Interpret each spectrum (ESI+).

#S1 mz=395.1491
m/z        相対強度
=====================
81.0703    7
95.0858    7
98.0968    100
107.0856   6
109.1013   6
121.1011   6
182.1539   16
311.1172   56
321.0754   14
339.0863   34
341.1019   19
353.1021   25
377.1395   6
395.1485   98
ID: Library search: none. Formula: undetermined. Low-mass fragments fit 109.1013 C8H13+, 107.0856 C8H11+, 98.0968 C6H12N+, 95.0858 C7H11+, 81.0703 C6H9+. tR 386 s.

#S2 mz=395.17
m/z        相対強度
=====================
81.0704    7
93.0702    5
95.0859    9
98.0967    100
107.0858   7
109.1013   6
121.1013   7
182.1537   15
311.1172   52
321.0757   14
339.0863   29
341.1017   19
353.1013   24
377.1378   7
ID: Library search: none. Formula: undetermined. Low-mass fragments fit 109.1013 C8H13+, 107.0858 C8H11+, 98.0967 C6H12N+, 95.0859 C7H11+, 93.0702 C7H9+, 81.0704 C6H9+. tR 387 s.

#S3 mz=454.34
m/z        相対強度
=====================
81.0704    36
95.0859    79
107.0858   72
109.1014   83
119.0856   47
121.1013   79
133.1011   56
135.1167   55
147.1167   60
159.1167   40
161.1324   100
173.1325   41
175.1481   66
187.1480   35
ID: Composition C30H45O3+; not identified further. The selected precursor is its M+1 isotope peak. tR 387 s.

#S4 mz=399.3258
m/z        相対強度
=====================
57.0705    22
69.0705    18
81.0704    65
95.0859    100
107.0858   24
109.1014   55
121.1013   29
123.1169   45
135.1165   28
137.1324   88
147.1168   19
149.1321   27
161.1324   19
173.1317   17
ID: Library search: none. Formula: undetermined. Low-mass fragments fit 161.1324 C12H17+, 149.1321 C11H17+, 137.1324 C10H17+, 109.1014 C8H13+, 107.0858 C8H11+, 95.0859 C7H11+, 81.0704 C6H9+, 69.0705 C5H9+. tR 388 s.

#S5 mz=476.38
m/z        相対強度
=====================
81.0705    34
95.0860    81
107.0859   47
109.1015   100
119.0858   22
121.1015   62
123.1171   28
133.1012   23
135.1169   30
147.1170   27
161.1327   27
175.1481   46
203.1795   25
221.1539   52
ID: Tentative composition C30H51O4+. Class: Prenol lipids. The selected precursor is its M+1 isotope peak. tR 389 s.

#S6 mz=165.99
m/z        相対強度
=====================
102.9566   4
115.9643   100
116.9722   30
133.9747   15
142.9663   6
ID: Reads as inorganic or metal-containing ion. tR 390 s.

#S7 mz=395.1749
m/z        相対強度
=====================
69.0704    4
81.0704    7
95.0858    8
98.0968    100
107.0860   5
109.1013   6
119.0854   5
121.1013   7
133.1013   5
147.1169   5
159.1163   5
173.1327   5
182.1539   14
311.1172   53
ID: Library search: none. Formula: undetermined. Low-mass fragments fit 173.1327 C13H17+, 109.1013 C8H13+, 107.0860 C8H11+, 98.0968 C6H12N+, 95.0858 C7H11+, 81.0704 C6H9+. tR 391 s.

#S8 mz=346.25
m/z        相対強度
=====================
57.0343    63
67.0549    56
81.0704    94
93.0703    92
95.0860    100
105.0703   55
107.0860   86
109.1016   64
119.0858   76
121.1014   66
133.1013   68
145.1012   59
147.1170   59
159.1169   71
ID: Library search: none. Formula: undetermined. Low-mass fragments fit 119.0858 C9H11+, 109.1016 C8H13+, 107.0860 C8H11+, 105.0703 C8H9+, 95.0860 C7H11+, 93.0703 C7H9+, 81.0704 C6H9+, 67.0549 C5H7+. tR 393 s.

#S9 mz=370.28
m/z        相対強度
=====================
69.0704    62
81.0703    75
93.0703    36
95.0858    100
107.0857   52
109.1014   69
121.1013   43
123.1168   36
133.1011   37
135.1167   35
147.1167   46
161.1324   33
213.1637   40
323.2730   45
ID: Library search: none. Formula: undetermined. Low-mass fragments fit 161.1324 C12H17+, 109.1014 C8H13+, 107.0857 C8H11+, 95.0858 C7H11+, 93.0703 C7H9+, 81.0703 C6H9+, 69.0704 C5H9+. tR 396 s.

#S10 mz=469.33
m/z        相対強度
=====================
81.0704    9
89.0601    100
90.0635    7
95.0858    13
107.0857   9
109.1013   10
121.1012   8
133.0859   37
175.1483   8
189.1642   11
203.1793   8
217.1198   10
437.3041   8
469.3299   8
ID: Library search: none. Formula: undetermined. Low-mass fragments fit 109.1013 C8H13+, 107.0857 C8H11+, 95.0858 C7H11+, 89.0601 C4H9O2+, 81.0704 C6H9+. Commonly read as 89.0601 (polyethylene glycol unit), though other structures fit. tR 397 s.

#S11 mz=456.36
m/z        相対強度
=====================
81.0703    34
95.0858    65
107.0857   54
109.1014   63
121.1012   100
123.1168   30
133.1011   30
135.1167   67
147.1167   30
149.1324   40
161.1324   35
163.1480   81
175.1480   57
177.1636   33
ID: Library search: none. Formula: undetermined. Low-mass fragments fit 163.1480 C12H19+, 161.1324 C12H17+, 149.1324 C11H17+, 109.1014 C8H13+, 107.0857 C8H11+, 95.0858 C7H11+, 81.0703 C6H9+. tR 399 s.

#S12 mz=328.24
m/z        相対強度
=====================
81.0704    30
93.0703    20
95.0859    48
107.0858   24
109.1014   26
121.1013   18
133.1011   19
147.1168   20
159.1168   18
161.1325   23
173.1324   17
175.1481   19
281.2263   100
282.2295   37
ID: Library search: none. Formula: undetermined. Low-mass fragments fit 173.1324 C13H17+, 161.1325 C12H17+, 109.1014 C8H13+, 107.0858 C8H11+, 95.0859 C7H11+, 93.0703 C7H9+, 81.0704 C6H9+. tR 401 s.

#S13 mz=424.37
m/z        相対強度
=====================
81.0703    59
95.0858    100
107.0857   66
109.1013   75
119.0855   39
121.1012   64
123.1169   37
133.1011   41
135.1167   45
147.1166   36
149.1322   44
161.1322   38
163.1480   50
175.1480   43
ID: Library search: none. Formula: undetermined. Low-mass fragments fit 163.1480 C12H19+, 161.1322 C12H17+, 149.1322 C11H17+, 119.0855 C9H11+, 109.1013 C8H13+, 107.0857 C8H11+, 95.0858 C7H11+, 81.0703 C6H9+. tR 401 s.

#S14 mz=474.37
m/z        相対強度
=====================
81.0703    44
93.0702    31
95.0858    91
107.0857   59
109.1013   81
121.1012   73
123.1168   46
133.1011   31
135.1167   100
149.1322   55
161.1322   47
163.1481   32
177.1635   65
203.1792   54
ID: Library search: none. Formula: undetermined. Low-mass fragments fit 163.1481 C12H19+, 161.1322 C12H17+, 149.1322 C11H17+, 109.1013 C8H13+, 107.0857 C8H11+, 95.0858 C7H11+, 93.0702 C7H9+, 81.0703 C6H9+. tR 402 s.

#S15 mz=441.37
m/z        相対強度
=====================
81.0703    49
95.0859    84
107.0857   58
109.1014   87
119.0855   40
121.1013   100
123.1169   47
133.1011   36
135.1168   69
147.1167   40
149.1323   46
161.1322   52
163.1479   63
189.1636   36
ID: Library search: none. Formula: undetermined. Low-mass fragments fit 163.1479 C12H19+, 161.1322 C12H17+, 149.1323 C11H17+, 119.0855 C9H11+, 109.1014 C8H13+, 107.0857 C8H11+, 95.0859 C7H11+, 81.0703 C6H9+. tR 402 s.

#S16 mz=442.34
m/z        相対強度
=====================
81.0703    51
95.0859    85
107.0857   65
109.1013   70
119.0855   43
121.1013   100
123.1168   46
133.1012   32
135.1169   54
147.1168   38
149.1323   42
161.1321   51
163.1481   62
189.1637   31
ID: Tentative composition C29H45O3+. The selected precursor is its M+1 isotope peak. tR 402 s.

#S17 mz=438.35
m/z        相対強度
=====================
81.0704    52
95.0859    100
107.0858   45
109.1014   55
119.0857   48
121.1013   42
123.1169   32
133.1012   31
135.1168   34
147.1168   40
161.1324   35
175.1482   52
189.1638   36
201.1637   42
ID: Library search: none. Formula: undetermined. Low-mass fragments fit 161.1324 C12H17+, 119.0857 C9H11+, 109.1014 C8H13+, 107.0858 C8H11+, 95.0859 C7H11+, 81.0704 C6H9+. tR 402 s.

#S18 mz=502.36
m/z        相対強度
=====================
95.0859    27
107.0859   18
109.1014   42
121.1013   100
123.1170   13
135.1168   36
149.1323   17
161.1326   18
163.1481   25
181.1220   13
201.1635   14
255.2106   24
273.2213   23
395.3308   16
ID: Tentative composition C31H49O5+. The selected precursor is its M+1 isotope peak. tR 403 s.

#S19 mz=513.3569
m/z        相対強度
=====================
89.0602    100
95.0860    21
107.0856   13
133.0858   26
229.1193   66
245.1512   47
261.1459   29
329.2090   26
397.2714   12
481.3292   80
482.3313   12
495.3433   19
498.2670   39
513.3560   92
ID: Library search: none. Formula: undetermined. Low-mass fragments fit 107.0856 C8H11+, 95.0860 C7H11+, 89.0602 C4H9O2+. Commonly read as 89.0602 (polyethylene glycol unit), though other structures fit. tR 404 s.

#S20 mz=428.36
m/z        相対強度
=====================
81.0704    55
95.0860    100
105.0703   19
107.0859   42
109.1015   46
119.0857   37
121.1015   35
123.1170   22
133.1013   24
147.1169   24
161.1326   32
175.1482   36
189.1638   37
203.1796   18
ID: Tentative composition C29H47O2+. The selected precursor is its M+1 isotope peak. tR 405 s.

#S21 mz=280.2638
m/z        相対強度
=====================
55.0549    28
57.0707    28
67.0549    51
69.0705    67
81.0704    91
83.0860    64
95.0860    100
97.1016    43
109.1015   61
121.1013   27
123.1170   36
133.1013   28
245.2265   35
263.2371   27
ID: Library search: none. Formula: undetermined. Low-mass fragments fit 109.1015 C8H13+, 97.1016 C7H13+, 95.0860 C7H11+, 83.0860 C6H11+, 81.0704 C6H9+, 69.0705 C5H9+. tR 405 s.

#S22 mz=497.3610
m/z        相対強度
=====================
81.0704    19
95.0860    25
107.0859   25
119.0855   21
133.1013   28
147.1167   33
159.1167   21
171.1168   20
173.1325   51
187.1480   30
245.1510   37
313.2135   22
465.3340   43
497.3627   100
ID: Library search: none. Formula: undetermined. Low-mass fragments fit 173.1325 C13H17+, 171.1168 C13H15+, 119.0855 C9H11+, 107.0859 C8H11+, 95.0860 C7H11+, 81.0704 C6H9+. tR 407 s.

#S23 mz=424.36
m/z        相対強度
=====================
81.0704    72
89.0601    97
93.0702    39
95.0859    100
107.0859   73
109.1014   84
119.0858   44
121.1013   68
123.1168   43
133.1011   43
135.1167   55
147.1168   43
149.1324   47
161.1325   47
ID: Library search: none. Formula: undetermined. Low-mass fragments fit 161.1325 C12H17+, 149.1324 C11H17+, 119.0858 C9H11+, 109.1014 C8H13+, 107.0859 C8H11+, 95.0859 C7H11+, 93.0702 C7H9+, 89.0601 C4H9O2+, 81.0704 C6H9+. Commonly read as 89.0601 (polyethylene glycol unit), though other structures fit. tR 407 s.

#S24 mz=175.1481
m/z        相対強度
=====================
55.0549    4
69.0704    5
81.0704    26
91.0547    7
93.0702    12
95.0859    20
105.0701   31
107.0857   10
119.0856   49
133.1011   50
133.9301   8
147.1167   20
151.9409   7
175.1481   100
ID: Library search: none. Formula: undetermined. Low-mass fragments fit 119.0856 C9H11+, 107.0857 C8H11+, 105.0701 C8H9+, 95.0859 C7H11+, 93.0702 C7H9+, 91.0547 C7H7+, 81.0704 C6H9+, 69.0704 C5H9+. tR 408 s.

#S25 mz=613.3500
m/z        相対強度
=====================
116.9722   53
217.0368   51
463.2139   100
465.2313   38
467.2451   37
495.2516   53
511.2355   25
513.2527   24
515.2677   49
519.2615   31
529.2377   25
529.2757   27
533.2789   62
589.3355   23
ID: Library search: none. Formula: undetermined. tR 409 s.

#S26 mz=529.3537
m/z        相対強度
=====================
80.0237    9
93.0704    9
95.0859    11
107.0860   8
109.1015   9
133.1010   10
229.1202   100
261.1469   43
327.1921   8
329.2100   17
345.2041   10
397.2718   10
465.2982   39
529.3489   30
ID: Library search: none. Formula: undetermined. Low-mass fragments fit 109.1015 C8H13+, 107.0860 C8H11+, 95.0859 C7H11+, 93.0704 C7H9+. tR 409 s.

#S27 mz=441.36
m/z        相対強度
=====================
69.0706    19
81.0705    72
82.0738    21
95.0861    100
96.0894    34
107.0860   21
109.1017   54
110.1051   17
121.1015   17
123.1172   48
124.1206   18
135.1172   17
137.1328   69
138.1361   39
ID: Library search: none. Formula: undetermined. Low-mass fragments fit 137.1328 C10H17+, 109.1017 C8H13+, 107.0860 C8H11+, 95.0861 C7H11+, 81.0705 C6H9+. tR 409 s.

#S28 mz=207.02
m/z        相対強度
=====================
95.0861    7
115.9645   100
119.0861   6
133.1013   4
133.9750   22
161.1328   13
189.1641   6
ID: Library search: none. Formula: undetermined. tR 409 s.

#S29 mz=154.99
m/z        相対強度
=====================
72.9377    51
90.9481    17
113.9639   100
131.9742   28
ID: Reads as inorganic or metal-containing ion. tR 413 s.

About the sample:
Organism: Euphorbiaceae
Instrument: Q-Exactive Plus
Preparation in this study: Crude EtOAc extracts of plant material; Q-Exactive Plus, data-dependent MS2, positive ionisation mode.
This injection: material: plant crude extract; extract: ethyl acetate; method: Q-Exactive Plus, ddMS2, positive mode; setting: New Caledonia
Study: New Caledonian Euphorbiaceae part1
